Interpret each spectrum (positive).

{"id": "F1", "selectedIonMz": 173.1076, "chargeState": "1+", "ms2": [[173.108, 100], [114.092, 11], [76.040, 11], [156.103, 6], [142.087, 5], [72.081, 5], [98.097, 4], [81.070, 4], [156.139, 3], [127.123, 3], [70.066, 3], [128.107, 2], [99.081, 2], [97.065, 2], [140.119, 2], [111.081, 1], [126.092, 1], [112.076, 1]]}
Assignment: Ion formula probably C11H13N2+. Possibly formed in the source. Observed at 0.8 min.

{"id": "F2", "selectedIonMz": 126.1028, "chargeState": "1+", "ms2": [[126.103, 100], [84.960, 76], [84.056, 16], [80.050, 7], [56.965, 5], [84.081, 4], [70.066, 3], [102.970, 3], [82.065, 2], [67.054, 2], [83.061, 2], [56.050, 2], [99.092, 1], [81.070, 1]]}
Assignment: Ion formula probably C6H12N3+. Observed at 0.7 min.

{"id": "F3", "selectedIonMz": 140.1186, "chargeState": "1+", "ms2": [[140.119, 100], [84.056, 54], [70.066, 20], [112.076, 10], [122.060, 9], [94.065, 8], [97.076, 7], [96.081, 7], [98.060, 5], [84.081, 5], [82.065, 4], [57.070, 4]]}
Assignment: Ion C7H14N3+, likely [M+H]+ of C7H13N3; structure open. (p = 0.89). Observed at 0.9 min.
Assigned peaks: 140.119 = precursor; 97.076 = C5H9N2+ (loss of C2H5N); 96.081 = C6H10N+ (loss of CH4N2); 94.065 = C6H8N+ (loss of CH6N2); 84.081 = C5H10N+ (loss of C2H4N2); 84.056 = C3H6N3+ (loss of C4H8); 82.065 = C5H8N+ (loss of C2H6N2); 70.066 = C4H8N+ (loss of C3H6N2); 57.070 = C4H9+ (loss of C3H5N3)

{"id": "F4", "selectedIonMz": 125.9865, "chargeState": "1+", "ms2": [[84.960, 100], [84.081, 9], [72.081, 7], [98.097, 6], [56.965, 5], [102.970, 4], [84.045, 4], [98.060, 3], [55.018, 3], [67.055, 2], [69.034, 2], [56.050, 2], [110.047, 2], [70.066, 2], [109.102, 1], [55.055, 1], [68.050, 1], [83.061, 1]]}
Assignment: Reads as calcium adduct ion (CaC3H4NO2+). (p = 0.65). Observed at 1.0 min.

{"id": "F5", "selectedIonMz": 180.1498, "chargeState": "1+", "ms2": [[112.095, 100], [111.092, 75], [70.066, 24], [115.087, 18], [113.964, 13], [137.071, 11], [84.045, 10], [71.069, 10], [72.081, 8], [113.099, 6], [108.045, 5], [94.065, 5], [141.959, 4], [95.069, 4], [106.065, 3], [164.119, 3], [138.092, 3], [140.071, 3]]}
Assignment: Composition C10H18N3+; not identified further. A better scan would help confirm this. Some main peaks are unassigned, so the spectrum may be mixed. Observed at 0.9 min.

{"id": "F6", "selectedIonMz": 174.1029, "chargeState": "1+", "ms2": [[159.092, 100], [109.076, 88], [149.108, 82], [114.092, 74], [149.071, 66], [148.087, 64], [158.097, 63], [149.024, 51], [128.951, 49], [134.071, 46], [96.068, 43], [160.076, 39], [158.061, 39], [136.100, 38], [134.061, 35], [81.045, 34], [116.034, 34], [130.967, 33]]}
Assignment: Ion formula probably C10H12N3+. Another ion of the same compound would help confirm this. Some main peaks are unassigned, so the spectrum may be mixed. Observed at 0.7 min.

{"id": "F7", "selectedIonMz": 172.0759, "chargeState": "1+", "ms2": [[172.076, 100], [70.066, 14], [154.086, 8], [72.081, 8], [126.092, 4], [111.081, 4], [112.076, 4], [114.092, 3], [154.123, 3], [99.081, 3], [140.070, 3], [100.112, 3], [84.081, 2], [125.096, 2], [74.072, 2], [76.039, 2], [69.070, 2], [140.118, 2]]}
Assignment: Ion formula probably C11H10NO+. Another ion of the same compound would help confirm this. Observed at 0.8 min.

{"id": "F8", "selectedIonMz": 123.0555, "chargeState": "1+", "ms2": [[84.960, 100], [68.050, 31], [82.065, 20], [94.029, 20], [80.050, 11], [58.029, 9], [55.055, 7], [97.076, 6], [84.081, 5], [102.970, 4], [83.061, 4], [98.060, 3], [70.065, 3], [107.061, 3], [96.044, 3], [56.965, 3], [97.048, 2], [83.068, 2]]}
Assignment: Ion formula probably C6H7N2O+. Some main peaks are unassigned, so the spectrum may be mixed. Observed at 0.8 min.

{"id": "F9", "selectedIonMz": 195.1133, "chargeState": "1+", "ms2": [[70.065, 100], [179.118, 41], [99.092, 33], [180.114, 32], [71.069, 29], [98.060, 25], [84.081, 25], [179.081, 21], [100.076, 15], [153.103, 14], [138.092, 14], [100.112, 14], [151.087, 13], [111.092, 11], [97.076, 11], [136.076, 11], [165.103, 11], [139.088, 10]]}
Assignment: Ion formula probably C10H15N2O2+. (p = 0.75). Observed at 0.8 min.
Ranked candidates for C10H14N2O2 [M+H]+: O=C1C2CCCN2C(=O)C2CCCN12 (0.27); something else (0.73)
Assigned peaks: 179.081 = C9H11N2O2+ (loss of CH4); 165.103 = C9H13N2O+ (loss of CH2O); 153.103 = C8H13N2O+ (loss of C2H2O); 151.087 = C8H11N2O+ (loss of C2H4O); 139.088 = C7H11N2O+ (loss of C3H4O); 138.092 = C8H12NO+ (loss of C2H3NO); 136.076 = C8H10NO+ (loss of C2H5NO); 111.092 = C6H11N2+ (loss of C4H4O2); 100.076 = C5H10NO+ (loss of C5H5NO); 99.092 = C5H11N2+ (loss of C5H4O2); 98.060 = C5H8NO+ (loss of C5H7NO); 97.076 = C5H9N2+ (loss of C5H6O2); 84.081 = C5H10N+ (loss of C5H5NO2); 70.065 = C4H8N+ (loss of C6H7NO2)

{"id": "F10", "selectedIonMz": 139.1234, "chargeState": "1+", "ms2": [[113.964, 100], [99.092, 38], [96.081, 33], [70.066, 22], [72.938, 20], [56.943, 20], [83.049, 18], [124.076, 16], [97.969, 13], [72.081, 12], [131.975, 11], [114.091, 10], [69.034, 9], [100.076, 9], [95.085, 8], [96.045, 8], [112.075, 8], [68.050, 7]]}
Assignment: Composition C8H15N2+; not identified further. A better scan would help confirm this. Some main peaks are unassigned, so the spectrum may be mixed. Observed at 0.7 min.

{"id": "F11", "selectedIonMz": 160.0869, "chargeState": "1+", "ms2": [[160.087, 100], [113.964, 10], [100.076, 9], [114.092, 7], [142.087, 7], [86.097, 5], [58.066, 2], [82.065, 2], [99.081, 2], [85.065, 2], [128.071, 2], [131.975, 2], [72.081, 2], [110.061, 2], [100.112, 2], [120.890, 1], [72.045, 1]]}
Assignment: Composition C9H10N3+; not identified further. A better scan would help confirm this. Observed at 0.7 min.

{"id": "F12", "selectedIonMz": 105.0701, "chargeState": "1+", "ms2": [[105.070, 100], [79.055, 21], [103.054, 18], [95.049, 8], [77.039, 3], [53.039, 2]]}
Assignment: Composition C8H9+; not identified further. Observed at 0.7 min.

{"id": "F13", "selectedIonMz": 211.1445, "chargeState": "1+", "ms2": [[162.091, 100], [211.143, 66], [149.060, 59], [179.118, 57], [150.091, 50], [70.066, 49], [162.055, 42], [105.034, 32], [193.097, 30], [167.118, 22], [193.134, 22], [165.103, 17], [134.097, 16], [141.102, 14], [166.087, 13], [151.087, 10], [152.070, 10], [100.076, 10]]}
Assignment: Ion C11H19N2O2+, likely [M+H]+ of C11H18N2O2; structure open. (p = 0.78). Observed at 0.9 min.
Assigned peaks: 211.143 = precursor; 193.134 = C11H17N2O+ (loss of H2O); 179.118 = C10H15N2O+ (loss of CH4O); 167.118 = C9H15N2O+ (loss of C2H4O); 166.087 = C9H12NO2+ (loss of C2H7N); 165.103 = C9H13N2O+ (loss of C2H6O); 162.091 = C10H12NO+ (loss of CH7NO); 152.070 = C8H10NO2+ (loss of C3H9N); 151.087 = C8H11N2O+ (loss of C3H8O); 150.091 = C9H12NO+ (loss of C2H7NO); 141.102 = C7H13N2O+ (loss of C4H6O); 134.097 = C9H12N+ (loss of C2H7NO2); 105.034 = C7H5O+ (loss of C4H14N2O); 100.076 = C5H10NO+ (loss of C6H9NO); 70.066 = C4H8N+ (loss of C7H11NO2)

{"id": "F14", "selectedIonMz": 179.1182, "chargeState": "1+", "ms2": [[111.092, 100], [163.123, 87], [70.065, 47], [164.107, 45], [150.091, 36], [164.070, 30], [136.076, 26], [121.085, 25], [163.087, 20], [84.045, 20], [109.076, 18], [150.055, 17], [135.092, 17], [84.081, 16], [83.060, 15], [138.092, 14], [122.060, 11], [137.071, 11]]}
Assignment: Ion formula probably C10H15N2O+. Possibly formed in the source. (p = 0.76). Observed at 0.7 min.
Assigned peaks: 163.087 = C9H11N2O+ (loss of CH4); 150.091 = C9H12NO+ (loss of CH3N); 138.092 = C8H12NO+ (loss of C2H3N); 137.071 = C7H9N2O+ (loss of C3H6); 136.076 = C8H10NO+ (loss of C2H5N); 135.092 = C8H11N2+ (loss of C2H4O); 122.060 = C7H8NO+ (loss of C3H7N); 111.092 = C6H11N2+ (loss of C4H4O); 109.076 = C6H9N2+ (loss of C4H6O); 84.081 = C5H10N+ (loss of C5H5NO); 84.045 = C4H6NO+ (loss of C6H9N); 83.060 = C4H7N2+ (loss of C6H8O); 70.065 = C4H8N+ (loss of C6H7NO)

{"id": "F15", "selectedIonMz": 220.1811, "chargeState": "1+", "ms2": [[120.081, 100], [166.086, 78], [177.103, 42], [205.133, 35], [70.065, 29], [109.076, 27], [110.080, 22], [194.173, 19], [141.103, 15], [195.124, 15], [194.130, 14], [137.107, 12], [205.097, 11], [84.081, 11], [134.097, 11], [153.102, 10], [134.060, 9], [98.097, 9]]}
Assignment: Ion formula probably C13H22N3+. Some main peaks are unassigned, so the spectrum may be mixed. Observed at 0.9 min.

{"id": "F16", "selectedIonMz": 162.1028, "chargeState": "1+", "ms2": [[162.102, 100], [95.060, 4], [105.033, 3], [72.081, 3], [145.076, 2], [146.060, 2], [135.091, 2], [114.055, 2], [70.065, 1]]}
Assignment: Composition C9H12N3+; not identified further. Observed at 0.7 min.

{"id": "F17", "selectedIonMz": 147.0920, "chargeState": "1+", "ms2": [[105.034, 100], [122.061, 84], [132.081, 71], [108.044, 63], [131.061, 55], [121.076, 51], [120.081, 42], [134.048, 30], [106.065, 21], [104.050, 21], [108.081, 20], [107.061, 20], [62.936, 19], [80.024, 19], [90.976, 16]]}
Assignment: Ion formula probably C9H11N2+. Some main peaks are unassigned, so the spectrum may be mixed. Observed at 0.8 min.

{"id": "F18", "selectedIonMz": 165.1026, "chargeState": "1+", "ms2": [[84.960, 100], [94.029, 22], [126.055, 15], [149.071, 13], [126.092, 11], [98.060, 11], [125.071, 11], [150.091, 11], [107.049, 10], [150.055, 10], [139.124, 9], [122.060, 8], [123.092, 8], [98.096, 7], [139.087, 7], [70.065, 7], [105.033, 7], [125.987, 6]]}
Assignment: Ion formula probably C9H13N2O+. Some main peaks are unassigned, so the spectrum may be mixed. Observed at 0.8 min.

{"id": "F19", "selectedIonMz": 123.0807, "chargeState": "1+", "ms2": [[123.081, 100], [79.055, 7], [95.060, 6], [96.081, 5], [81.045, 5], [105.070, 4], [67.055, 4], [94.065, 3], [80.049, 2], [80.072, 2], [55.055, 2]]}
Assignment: Ion C8H11O+, likely [M+H]+ of C8H10O; structure open. Observed at 1.0 min.

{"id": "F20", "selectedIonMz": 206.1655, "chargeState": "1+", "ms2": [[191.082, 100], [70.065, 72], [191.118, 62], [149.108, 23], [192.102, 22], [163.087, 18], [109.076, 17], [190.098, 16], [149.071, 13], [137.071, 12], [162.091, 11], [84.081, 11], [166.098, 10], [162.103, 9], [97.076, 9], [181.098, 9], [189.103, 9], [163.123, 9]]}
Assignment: Composition C12H20N3+; not identified further. A better scan would help confirm this. Some main peaks are unassigned, so the spectrum may be mixed. Observed at 0.7 min.

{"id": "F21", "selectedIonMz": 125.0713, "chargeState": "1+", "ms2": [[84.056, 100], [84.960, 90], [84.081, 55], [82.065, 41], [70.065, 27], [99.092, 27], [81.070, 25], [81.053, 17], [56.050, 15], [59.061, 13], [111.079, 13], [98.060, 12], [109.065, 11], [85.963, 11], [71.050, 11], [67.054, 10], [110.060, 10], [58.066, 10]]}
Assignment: Ion formula probably C6H9N2O+. A better scan would help confirm this. Observed at 0.7 min.

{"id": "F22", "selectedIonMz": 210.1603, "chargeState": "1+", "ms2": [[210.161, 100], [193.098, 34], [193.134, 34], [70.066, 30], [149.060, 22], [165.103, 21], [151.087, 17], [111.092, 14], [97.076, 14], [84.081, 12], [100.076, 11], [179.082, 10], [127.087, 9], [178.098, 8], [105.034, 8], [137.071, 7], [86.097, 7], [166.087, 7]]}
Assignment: Ion formula probably C11H20N3O+. A better scan would help confirm this. (p = 0.89). Observed at 0.8 min.
Assigned peaks: 210.161 = precursor; 193.134 = C11H17N2O+ (loss of NH3); 165.103 = C9H13N2O+ (loss of C2H7N); 151.087 = C8H11N2O+ (loss of C3H9N); 137.071 = C7H9N2O+ (loss of C4H11N); 127.087 = C6H11N2O+ (loss of C5H9N); 111.092 = C6H11N2+ (loss of C5H9NO); 105.034 = C7H5O+ (loss of C4H15N3); 100.076 = C5H10NO+ (loss of C6H10N2); 97.076 = C5H9N2+ (loss of C6H11NO); 86.097 = C5H12N+ (loss of C6H8N2O); 84.081 = C5H10N+ (loss of C6H10N2O); 70.066 = C4H8N+ (loss of C7H12N2O)

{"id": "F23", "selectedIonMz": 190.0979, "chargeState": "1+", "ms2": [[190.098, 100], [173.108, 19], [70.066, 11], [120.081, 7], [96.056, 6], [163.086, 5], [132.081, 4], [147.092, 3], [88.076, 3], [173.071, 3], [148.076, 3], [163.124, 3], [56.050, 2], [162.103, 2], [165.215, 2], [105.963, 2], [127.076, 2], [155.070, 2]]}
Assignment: Ion formula probably C10H12N3O+. Another ion of the same compound would help confirm this. (p = 0.82). Observed at 0.9 min.
Assigned peaks: 190.098 = precursor; 173.071 = C10H9N2O+ (loss of NH3); 163.086 = C9H11N2O+ (loss of HCN); 162.103 = C9H12N3+ (loss of CO); 148.076 = C9H10NO+ (loss of CH2N2); 147.092 = C9H11N2+ (loss of HNCO); 132.081 = C9H10N+ (loss of CH2N2O); 120.081 = C8H10N+ (loss of C2H2N2O); 96.056 = C4H6N3+ (loss of C6H6O); 70.066 = C4H8N+ (loss of C6H4N2O); 56.050 = C3H6N+ (loss of C7H6N2O)

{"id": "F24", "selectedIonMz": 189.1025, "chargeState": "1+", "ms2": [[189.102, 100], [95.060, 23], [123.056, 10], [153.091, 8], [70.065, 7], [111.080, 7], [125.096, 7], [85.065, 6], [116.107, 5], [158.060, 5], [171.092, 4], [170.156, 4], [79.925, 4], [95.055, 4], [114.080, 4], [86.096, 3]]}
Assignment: Ion formula probably C11H13N2O+. (p = 0.55). Observed at 0.8 min.
Assigned peaks: 189.102 = precursor; 171.092 = C11H11N2+ (loss of H2O); 158.060 = C10H8NO+ (loss of CH5N); 123.056 = C6H7N2O+ (loss of C5H6); 111.080 = C7H11O+ (loss of C4H2N2); 95.060 = C5H7N2+ (loss of C6H6O); 85.065 = C5H9O+ (loss of C6H4N2); 70.065 = C4H8N+ (loss of C7H5NO)

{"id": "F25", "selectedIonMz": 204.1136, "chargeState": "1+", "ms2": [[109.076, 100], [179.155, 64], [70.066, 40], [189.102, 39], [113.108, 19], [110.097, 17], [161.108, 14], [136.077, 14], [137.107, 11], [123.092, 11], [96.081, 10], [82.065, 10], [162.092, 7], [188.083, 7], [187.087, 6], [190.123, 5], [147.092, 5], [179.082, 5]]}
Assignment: Ion formula probably C11H14N3O+. Another ion of the same compound would help confirm this. (p = 0.84). Observed at 0.7 min.
Assigned peaks: 188.083 = C10H10N3O+ (loss of CH4); 187.087 = C11H11N2O+ (loss of NH3); 162.092 = C10H12NO+ (loss of CH2N2); 161.108 = C10H13N2+ (loss of HNCO); 147.092 = C9H11N2+ (loss of C2H3NO); 137.107 = C8H13N2+ (loss of C3HNO); 136.077 = C8H10NO+ (loss of C3H4N2); 123.092 = C7H11N2+ (loss of C4H3NO); 110.097 = C7H12N+ (loss of C4H2N2O); 109.076 = C6H9N2+ (loss of C5H5NO); 96.081 = C6H10N+ (loss of C5H4N2O); 82.065 = C5H8N+ (loss of C6H6N2O); 70.066 = C4H8N+ (loss of C7H6N2O)

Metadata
Source: Homo sapiens
Acquired on: Q Exactive
Study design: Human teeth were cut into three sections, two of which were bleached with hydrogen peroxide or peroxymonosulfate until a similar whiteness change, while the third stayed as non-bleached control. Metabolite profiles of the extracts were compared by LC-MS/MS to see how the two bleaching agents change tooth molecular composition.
Material: tooth crown (enamel and dentin)
Treatment: hydrogen peroxide bleaching
Method: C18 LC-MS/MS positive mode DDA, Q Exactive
Title: phase 3 300 human teeth samples
Repository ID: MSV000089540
